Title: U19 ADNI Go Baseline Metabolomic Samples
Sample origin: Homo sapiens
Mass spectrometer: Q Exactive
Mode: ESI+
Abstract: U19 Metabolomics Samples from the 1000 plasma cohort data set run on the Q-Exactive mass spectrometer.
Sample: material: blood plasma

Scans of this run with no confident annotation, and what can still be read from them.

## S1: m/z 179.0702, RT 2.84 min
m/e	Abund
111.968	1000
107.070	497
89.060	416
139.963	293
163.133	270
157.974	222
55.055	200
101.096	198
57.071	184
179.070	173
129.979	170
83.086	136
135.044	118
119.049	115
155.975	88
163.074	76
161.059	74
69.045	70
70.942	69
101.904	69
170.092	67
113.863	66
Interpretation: Best ion formula, uncertain: C10H11O3+. Some main peaks are unassigned, so the spectrum may be mixed.

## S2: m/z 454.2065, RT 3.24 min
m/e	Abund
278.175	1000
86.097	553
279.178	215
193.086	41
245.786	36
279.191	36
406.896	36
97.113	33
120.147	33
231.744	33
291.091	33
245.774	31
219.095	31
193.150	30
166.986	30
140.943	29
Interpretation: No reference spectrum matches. Formula: undetermined. Mass differences fit C6H8O6 to 278.175. Low-mass fragments fit 86.097 C5H12N+. Commonly read as 86.097 (leucine or isoleucine immonium), though other structures fit.

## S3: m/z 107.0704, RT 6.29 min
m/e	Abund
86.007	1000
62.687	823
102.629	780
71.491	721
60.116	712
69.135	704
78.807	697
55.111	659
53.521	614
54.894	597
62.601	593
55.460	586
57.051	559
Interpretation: Composition C4H11O3+; not identified further. This scan alone may not settle the call. Some main peaks are unassigned, so the spectrum may be mixed.

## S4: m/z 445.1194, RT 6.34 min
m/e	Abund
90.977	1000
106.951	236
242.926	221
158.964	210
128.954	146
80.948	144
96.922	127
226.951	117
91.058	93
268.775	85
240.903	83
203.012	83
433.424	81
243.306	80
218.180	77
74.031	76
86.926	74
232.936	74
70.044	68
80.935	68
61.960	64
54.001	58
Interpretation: Best ion formula, uncertain: C20H26KN2O5S+. This scan alone may not settle the call. Some main peaks are unassigned, so the spectrum may be mixed.
